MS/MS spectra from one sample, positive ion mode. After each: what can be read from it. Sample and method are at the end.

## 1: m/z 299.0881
85.0761:92[C4H9N2+] 123.0440:61[C7H7O2+] 139.0211:20[C7H7OS+] 167.0161:50[C8H7O2S+] 171.0474:34[C8H11O2S+] 185.0090:16[C8H9OS2+] 187.0246:12[C8H11OS2+] 215.0193:100[C9H11O2S2+ loss of C4H8N2] 250.0762:11[C12H14N2O2S+•] 299.0880:30[C13H19N2O2S2+ (precursor)]
Result: Ion C13H19N2O2S2+, likely [M+H]+ of C13H18N2O2S2; structure open. Elutes at 513 s.

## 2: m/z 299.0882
85.0762:89[C4H9N2+] 111.0264:9[C6H7S+] 123.0443:54[C7H7O2+] 139.0216:18[C7H7OS+] 167.0166:48[C8H7O2S+] 171.0476:32[C8H11O2S+] 187.0251:12[C8H11OS2+] 215.0196:100[C9H11O2S2+ loss of C4H8N2] 216.0227:10 299.0885:30[C13H19N2O2S2+ (precursor)]
Result: Ion C13H19N2O2S2+, likely [M+H]+ of C13H18N2O2S2; structure open. Elutes at 515 s.

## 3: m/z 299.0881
85.0762:87[C4H9N2+] 111.0264:9[C6H7S+] 123.0442:54[C7H7O2+] 139.0213:18[C7H7OS+] 167.0163:50[C8H7O2S+] 171.0475:30[C8H11O2S+] 187.0250:13[C8H11OS2+] 215.0197:100[C9H11O2S2+ loss of C4H8N2] 216.0230:10 299.0880:32[C13H19N2O2S2+ (precursor)]
Result: Ion C13H19N2O2S2+, likely [M+H]+ of C13H18N2O2S2; structure open. Elutes at 516 s.

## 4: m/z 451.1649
83.0492:37[C5H7O+] 117.0099:29 147.0201:17[C5H8O3P+] 165.0311:33[C5H10O4P+] 175.0154:96[C6H8O4P+] 181.0261:17[C5H10O5P+] 275.0684:19 331.1308:33 395.1000:22[C15H25O8P2+ loss of C4H8] 451.1640:100[C19H33O8P2+ (precursor)]
Result: Best ion formula, uncertain: C19H33O8P2+. Elutes at 522 s.

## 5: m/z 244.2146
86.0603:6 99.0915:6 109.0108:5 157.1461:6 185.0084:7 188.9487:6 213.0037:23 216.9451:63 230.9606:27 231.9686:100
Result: By mass alone: 99.0915 C5H11N2+. Elutes at 543 s.

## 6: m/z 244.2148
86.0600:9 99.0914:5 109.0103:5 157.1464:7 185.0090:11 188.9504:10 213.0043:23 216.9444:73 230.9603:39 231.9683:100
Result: By mass alone: 99.0914 C5H11N2+. Elutes at 545 s.

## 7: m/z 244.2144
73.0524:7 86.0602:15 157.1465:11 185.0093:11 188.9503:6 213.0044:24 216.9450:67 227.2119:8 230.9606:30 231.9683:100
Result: Unassigned. Elutes at 546 s.

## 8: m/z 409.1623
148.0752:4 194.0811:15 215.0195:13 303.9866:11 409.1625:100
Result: Ion formula C22H26NaO6+; adduct and structure open. Another ion of the same compound would help confirm this. Elutes at 546 s.

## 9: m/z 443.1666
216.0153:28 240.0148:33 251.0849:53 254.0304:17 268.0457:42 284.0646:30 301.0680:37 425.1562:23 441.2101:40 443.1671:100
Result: Neutral losses: H2O to 425.1562. Elutes at 565 s.

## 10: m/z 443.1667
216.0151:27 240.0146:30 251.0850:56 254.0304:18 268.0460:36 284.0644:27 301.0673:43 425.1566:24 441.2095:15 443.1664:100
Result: Neutral losses: H2O to 425.1566. Elutes at 568 s.

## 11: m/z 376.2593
125.0706:2[C6H9N2O+] 191.1179:3[C11H15N2O+] 208.1469:4 209.1285:16[C11H17N2O2+] 218.1286:10[C12H16N3O+] 275.1763:9[C16H23N2O2+] 292.2019:16[C16H26N3O2+ loss of C5H8O] 293.1885:7 302.1865:15[C17H24N3O2+ loss of C4H10O] 376.2590:100[C21H34N3O3+ (precursor)]
Result: [M+H]+ of C21H33N3O3, probably CC(C)(C)C(=O)Nc1cc(NC(=O)C(C)(C)C)cc(NC(=O)C(C)(C)C)c1. Class: Benzene and substituted derivatives. Elutes at 568 s.
Structure candidates for C21H33N3O3 [M+H]+, most likely first: CC(C)(C)C(=O)Nc1cc(NC(=O)C(C)(C)C)cc(NC(=O)C(C)(C)C)c1 (70%); none of these (30%)

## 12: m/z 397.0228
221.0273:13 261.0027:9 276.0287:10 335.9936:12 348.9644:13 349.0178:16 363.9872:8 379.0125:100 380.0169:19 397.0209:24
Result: Neutral losses: H2O to 379.0125. Candidate ion formulas, none certain: C16H13O10S+ (89% of fragment height). Elutes at 568 s.

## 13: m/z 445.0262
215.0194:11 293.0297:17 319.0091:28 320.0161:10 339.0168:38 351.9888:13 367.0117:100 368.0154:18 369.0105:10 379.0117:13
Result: Candidate ion formulas, none certain: C18H13N4O6S2+ (100% of fragment height). Elutes at 587 s.

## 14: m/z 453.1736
195.0623:16[C8H12NaO4+] 281.0997:23[C12H18NaO6+] 282.1021:4 367.1368:6 453.1732:100[C20H30NaO10+ (precursor)]
Result: Tentatively CC1CC(=O)OC(C)CC(=O)OC(C)CC(=O)OC(C)CC(=O)OC(C)CC(=O)O1 (C20H30O10, [M+Na]+). Class: Carboxylic acids and derivatives. Elutes at 588 s.
Structure candidates for C20H30O10 [M+Na]+, most likely first: CC1CC(=O)OC(C)CC(=O)OC(C)CC(=O)OC(C)CC(=O)OC(C)CC(=O)O1 (51%); CCC1OC(=O)C(CC)OC(=O)C(CC)OC(=O)C(CC)OC(=O)C(CC)OC1=O (4%); none of these (45%)

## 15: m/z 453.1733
195.0632:17[C8H12NaO4+] 281.0996:28[C12H18NaO6+] 367.1361:7[C16H24NaO8+ loss of C4H6O2] 453.1721:100[C20H30NaO10+ (precursor)]
Result: Tentatively CC1CC(=O)OC(C)CC(=O)OC(C)CC(=O)OC(C)CC(=O)OC(C)CC(=O)O1 (C20H30O10, [M+Na]+). Class: Carboxylic acids and derivatives. Elutes at 589 s.
Structure candidates for C20H30O10 [M+Na]+, most likely first: CC1CC(=O)OC(C)CC(=O)OC(C)CC(=O)OC(C)CC(=O)OC(C)CC(=O)O1 (51%); CCC1OC(=O)C(CC)OC(=O)C(CC)OC(=O)C(CC)OC(=O)C(CC)OC1=O (4%); none of these (45%)

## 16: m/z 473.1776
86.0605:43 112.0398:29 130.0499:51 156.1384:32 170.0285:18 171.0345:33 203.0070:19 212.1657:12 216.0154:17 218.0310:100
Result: By mass alone: 156.1384 C9H18NO+, 130.0499 C5H8NO3+, 112.0398 C5H6NO2+, 86.0605 C4H8NO+. Elutes at 591 s.

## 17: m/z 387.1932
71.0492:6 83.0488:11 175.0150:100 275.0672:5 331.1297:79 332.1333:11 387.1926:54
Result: Best ion formula, uncertain: C21H27N2O5+. Elutes at 595 s.

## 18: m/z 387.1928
83.0487:10[C5H7O+] 175.0146:100 176.0179:5 193.0255:4 227.0457:5[C12H7N2O3+] 231.0778:6 275.0672:5[C13H11N2O5+] 331.1291:68[C17H19N2O5+ loss of C4H8] 332.1330:11 387.1909:56[C21H27N2O5+ (precursor)]
Result: Best ion formula, uncertain: C21H27N2O5+. A better scan would help confirm this. Elutes at 596 s.

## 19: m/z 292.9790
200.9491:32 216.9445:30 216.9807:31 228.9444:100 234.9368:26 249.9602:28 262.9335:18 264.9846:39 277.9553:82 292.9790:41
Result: Reads as inorganic or metal-containing ion. Elutes at 635 s.

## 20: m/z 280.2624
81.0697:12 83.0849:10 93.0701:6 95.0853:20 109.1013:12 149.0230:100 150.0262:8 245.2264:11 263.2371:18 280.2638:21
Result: Ion formula C18H34NO+; adduct and structure open. Much of the strong signal is not assigned to this ion. Elutes at 822 s.

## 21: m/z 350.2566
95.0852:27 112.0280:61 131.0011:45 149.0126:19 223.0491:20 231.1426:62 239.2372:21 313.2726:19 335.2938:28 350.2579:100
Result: By mass alone: 95.0852 C7H11+. Elutes at 864 s.

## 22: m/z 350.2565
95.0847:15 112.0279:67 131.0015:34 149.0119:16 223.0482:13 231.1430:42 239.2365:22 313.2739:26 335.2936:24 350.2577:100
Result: By mass alone: 95.0847 C7H11+. Elutes at 865 s.

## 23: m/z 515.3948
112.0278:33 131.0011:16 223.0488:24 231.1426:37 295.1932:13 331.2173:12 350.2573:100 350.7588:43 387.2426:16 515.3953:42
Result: No confident match or formula. Elutes at 878 s.

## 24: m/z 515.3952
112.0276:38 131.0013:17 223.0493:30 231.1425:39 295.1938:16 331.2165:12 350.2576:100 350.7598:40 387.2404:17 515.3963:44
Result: Unassigned. Elutes at 879 s.

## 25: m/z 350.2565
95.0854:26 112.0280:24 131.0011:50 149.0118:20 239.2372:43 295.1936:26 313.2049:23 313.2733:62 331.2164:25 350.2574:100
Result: By mass alone: 95.0854 C7H11+. Elutes at 883 s.

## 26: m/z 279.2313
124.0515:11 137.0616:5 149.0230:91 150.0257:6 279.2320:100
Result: Best ion formula, uncertain: C18H31O2+. A better scan would help confirm this. Elutes at 883 s.

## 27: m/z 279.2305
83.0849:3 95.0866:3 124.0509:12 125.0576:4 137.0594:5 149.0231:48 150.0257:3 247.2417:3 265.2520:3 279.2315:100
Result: Best ion formula, uncertain: C18H31O2+. A better scan would help confirm this. Elutes at 884 s.

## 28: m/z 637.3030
147.1163:18[C11H15+] 239.0460:11[C11H12O4P+] 337.0231:66[C11H15O8P2+] 393.0860:44[C15H23O8P2+] 394.0891:6 469.1186:7[C21H27O8P2+] 525.1801:17[C25H35O8P2+] 581.2425:27[C29H43O8P2+ loss of C4H8] 582.2459:8 637.3042:100[C33H51O8P2+ (precursor)]
Result: Best ion formula, uncertain: C33H51O8P2+. Elutes at 938 s.
Structure candidates for C33H50O8P2 [M+H]+, most likely first: CC(C)(C)c1ccc(OP2(=O)OCC3(CO2)COP(=O)(Oc2ccc(C(C)(C)C)cc2C(C)(C)C)OC3)c(C(C)(C)C)c1 (47%); none of these (53%)

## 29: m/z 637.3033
147.1160:25[C11H15+] 239.0456:14[C11H12O4P+] 337.0229:95[C11H15O8P2+] 338.0263:11 393.0854:70[C15H23O8P2+] 394.0886:10 469.1165:11[C21H27O8P2+] 525.1794:26[C25H35O8P2+] 581.2421:31[C29H43O8P2+ loss of C4H8] 637.3033:100[C33H51O8P2+ (precursor)]
Result: Best ion formula, uncertain: C33H51O8P2+. Elutes at 939 s.
Structure candidates for C33H50O8P2 [M+H]+, most likely first: CC(C)(C)c1ccc(OP2(=O)OCC3(CO2)COP(=O)(Oc2ccc(C(C)(C)C)cc2C(C)(C)C)OC3)c(C(C)(C)C)c1 (47%); none of these (53%)

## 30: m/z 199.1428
95.0604:8[C5H7N2+] 123.0919:13[C7H11N2+ loss of C3H8O2] 127.0858:6[C6H11N2O+ loss of C4H8O] 139.0854:5 197.1279:7 199.1438:100[C10H19N2O2+ (precursor)]
Result: Ion C10H19N2O2+, likely [M+H]+ of C10H18N2O2; structure open. Elutes at 971 s.

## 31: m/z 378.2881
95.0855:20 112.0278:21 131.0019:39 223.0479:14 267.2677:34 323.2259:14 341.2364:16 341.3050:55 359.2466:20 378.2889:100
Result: By mass alone: 95.0855 C7H11+. Elutes at 978 s.

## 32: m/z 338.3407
69.0700:11[C5H9+] 81.0697:11[C6H9+] 83.0854:20[C6H11+] 93.0696:7[C7H9+] 95.0852:13[C7H11+] 97.1011:16[C7H13+] 100.0754:10[C5H10NO+] 109.1012:7[C8H13+] 321.3148:21[C22H41O+ loss of NH3] 338.3411:100[C22H44NO+ (precursor)]
Result: Ion C22H44NO+, likely [M+H]+ of C22H43NO; structure open. Class: Fatty Acyls. Elutes at 1063 s.

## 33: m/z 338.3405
69.0700:7[C5H9+] 81.0699:6[C6H9+] 83.0856:14[C6H11+] 95.0857:8[C7H11+] 97.1013:12[C7H13+] 100.0759:6[C5H10NO+] 114.0916:5[C6H12NO+] 303.3055:7[C22H39+ loss of H2O + NH3] 321.3161:19[C22H41O+ loss of NH3] 338.3429:100[C22H44NO+ (precursor)]
Result: Ion C22H44NO+, likely [M+H]+ of C22H43NO; structure open. Class: Fatty Acyls. Elutes at 1066 s.

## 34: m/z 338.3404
69.0698:9[C5H9+] 81.0698:8[C6H9+] 83.0855:18[C6H11+] 93.0698:7[C7H9+] 95.0856:9[C7H11+] 97.1011:15[C7H13+] 100.0756:8[C5H10NO+] 303.3041:7[C22H39+ loss of H2O + NH3] 321.3152:20[C22H41O+ loss of NH3] 338.3415:100[C22H44NO+ (precursor)]
Result: Ion C22H44NO+, likely [M+H]+ of C22H43NO; structure open. Class: Fatty Acyls. Elutes at 1079 s.

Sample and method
Organism: Burkholderia cenocepacia
Instrument: impact II
Sample metadata: genotype: hmgA mutant (pyomelanin-producing); extract: C18 SPE; medium: M9 minimal medium; strain: K56-2; method: positive mode, impact II
Study: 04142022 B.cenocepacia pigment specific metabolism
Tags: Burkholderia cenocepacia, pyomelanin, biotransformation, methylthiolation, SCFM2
